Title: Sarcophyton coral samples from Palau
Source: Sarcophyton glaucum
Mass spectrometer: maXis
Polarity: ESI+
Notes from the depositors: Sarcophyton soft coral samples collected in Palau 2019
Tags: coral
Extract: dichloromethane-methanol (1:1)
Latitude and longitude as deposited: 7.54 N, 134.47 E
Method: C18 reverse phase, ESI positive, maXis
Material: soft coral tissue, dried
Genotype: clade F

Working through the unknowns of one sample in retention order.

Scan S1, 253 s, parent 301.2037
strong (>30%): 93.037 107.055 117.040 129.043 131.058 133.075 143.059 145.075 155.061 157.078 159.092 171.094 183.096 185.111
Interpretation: Small ions: 155.061 C10H7N2+. Formula: undetermined. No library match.

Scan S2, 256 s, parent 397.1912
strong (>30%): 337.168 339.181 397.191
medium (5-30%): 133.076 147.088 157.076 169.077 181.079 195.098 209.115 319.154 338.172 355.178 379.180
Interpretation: Neutral losses: H2O to 379.180. Small ions: 157.076 C10H9N2+, 133.076 C8H9N2+. Formula: undetermined. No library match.

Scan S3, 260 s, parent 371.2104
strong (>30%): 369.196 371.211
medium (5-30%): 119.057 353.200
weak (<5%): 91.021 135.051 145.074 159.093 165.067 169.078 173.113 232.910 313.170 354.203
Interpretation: Formula candidates: C16H37O5P2+, score 0.09. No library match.

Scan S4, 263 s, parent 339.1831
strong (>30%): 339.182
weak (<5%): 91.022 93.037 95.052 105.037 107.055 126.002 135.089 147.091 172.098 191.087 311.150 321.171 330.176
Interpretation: Tentative composition C19H23N4O2+. This scan alone may not settle the call.

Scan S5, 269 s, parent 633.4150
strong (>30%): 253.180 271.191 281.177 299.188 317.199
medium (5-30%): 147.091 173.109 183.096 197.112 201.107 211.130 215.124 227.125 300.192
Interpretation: Tentative composition C40H57O6+. Another ion of the same compound would help confirm this. Some main peaks are unassigned, so the spectrum may be mixed.

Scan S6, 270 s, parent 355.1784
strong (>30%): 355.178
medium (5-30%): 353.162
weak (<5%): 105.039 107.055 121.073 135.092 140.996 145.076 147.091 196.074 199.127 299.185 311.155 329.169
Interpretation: Small ions: 145.076 C9H9N2+. Formula candidates: C17H28N2O4P+, score 0.32. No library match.

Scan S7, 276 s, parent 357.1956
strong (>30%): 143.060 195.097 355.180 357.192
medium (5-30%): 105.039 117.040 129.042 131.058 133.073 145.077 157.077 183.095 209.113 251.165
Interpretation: Small ions: 143.060 C9H7N2+. Formula: undetermined. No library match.

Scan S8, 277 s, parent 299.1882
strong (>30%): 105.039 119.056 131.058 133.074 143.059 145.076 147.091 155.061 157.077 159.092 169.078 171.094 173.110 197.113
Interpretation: Small ions: 155.061 C10H7N2+, 145.076 C9H9N2+. Formula: undetermined. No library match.

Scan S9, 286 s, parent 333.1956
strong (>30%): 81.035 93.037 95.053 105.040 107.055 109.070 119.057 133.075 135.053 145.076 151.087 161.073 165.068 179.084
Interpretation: Small ions: 151.087 C8H11N2O+, 145.076 C9H9N2+. Formula: undetermined. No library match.

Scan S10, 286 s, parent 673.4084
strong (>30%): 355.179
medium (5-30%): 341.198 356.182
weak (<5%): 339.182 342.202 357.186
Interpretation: Tentative composition C40H58NaO7+. Another ion of the same compound would help confirm this. Some main peaks are unassigned, so the spectrum may be mixed.

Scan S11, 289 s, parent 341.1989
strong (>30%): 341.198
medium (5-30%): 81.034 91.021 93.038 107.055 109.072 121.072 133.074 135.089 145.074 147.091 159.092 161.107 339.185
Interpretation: Small ions: 161.107 C10H13N2+, 159.092 C10H11N2+, 147.091 C9H11N2+, 81.034 C5H5O+. Formula: undetermined. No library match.

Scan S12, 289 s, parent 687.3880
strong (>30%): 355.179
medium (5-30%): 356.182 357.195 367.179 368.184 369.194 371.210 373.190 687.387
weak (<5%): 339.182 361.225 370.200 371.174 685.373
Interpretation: Formula: undetermined. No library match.

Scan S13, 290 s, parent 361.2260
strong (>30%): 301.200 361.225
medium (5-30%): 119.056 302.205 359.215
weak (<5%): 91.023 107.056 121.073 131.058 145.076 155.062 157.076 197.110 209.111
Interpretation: Small ions: 157.076 C10H9N2+, 145.076 C9H9N2+. Formula: undetermined. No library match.

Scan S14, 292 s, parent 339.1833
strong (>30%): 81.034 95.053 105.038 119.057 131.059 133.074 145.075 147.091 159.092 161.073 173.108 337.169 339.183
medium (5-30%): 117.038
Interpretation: Small ions: 173.108 C11H13N2+, 159.092 C10H11N2+, 81.034 C5H5O+. Formula: undetermined. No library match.

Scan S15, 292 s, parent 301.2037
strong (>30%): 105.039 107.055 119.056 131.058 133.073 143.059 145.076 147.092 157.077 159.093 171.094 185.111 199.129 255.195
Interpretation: Small ions: 147.092 C9H11N2+, 145.076 C9H9N2+. Formula: undetermined. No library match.

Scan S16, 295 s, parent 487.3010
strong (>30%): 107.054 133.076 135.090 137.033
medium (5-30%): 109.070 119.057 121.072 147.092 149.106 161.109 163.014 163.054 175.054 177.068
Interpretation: Small ions: 147.092 C9H11N2+, 133.076 C8H9N2+. Formula: undetermined. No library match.

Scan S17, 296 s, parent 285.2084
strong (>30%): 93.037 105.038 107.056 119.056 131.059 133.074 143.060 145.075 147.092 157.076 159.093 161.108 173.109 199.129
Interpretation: Small ions: 157.076 C10H9N2+, 143.060 C9H7N2+. Formula: undetermined. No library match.

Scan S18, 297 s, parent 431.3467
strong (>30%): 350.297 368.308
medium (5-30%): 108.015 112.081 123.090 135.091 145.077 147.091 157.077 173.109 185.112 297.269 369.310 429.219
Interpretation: Small ions: 135.091 C8H11N2+. Formula: undetermined. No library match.

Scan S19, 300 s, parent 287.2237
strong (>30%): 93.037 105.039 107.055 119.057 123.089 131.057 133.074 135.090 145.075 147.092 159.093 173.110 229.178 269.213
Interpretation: Neutral losses: H2O to 269.213. Small ions: 147.092 C9H11N2+. Formula: undetermined. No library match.

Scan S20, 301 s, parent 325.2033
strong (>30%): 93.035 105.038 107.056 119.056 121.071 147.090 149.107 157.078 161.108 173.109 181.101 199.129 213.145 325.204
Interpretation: Small ions: 161.108 C10H13N2+, 149.107 C9H13N2+. Formula: undetermined. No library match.

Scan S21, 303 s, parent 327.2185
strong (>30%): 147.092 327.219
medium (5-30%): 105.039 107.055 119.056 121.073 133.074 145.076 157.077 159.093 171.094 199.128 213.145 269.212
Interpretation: Small ions: 147.092 C9H11N2+, 145.076 C9H9N2+. Formula: undetermined. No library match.

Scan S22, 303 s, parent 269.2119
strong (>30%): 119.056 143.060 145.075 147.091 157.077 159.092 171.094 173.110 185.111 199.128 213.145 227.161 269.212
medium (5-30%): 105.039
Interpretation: Formula: undetermined. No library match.

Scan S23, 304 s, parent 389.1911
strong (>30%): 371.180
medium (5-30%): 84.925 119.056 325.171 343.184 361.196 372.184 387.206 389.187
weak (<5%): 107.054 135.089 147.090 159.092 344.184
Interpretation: Neutral losses: H2O to 371.180, CH2O2 to 343.184. Formula: undetermined. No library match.

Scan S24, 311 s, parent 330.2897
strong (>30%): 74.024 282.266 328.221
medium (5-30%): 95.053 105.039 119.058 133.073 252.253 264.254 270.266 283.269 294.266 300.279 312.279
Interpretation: Neutral losses: H2O to 312.279, CH2O to 300.279. Small ions: 74.024 C2H4NO2+. Formula: undetermined. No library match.

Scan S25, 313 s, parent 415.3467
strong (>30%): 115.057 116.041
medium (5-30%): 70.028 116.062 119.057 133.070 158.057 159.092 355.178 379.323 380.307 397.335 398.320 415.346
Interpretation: Neutral losses: NH3 to 398.320, H2O to 397.335. Small ions: 159.092 C10H11N2+, 70.028 C3H4NO+. Formula: undetermined. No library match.

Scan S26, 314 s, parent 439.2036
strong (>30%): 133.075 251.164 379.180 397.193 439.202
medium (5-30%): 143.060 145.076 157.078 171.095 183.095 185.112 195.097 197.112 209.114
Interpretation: Neutral losses: C2H2O to 397.193. Small ions: 145.076 C9H9N2+, 143.060 C9H7N2+. Formula: undetermined. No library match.

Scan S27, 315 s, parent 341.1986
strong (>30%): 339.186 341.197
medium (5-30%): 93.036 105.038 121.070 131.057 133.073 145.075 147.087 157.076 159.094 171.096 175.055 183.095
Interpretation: Small ions: 157.076 C10H9N2+. Formula: undetermined. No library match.

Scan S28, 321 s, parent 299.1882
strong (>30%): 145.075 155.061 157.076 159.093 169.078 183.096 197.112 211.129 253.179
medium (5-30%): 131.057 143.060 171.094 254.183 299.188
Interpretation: Small ions: 157.076 C10H9N2+. Formula: undetermined. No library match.

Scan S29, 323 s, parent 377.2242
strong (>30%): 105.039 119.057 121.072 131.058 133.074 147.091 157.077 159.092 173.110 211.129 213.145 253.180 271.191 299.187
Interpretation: Small ions: 159.092 C10H11N2+, 147.091 C9H11N2+. Formula: undetermined. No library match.
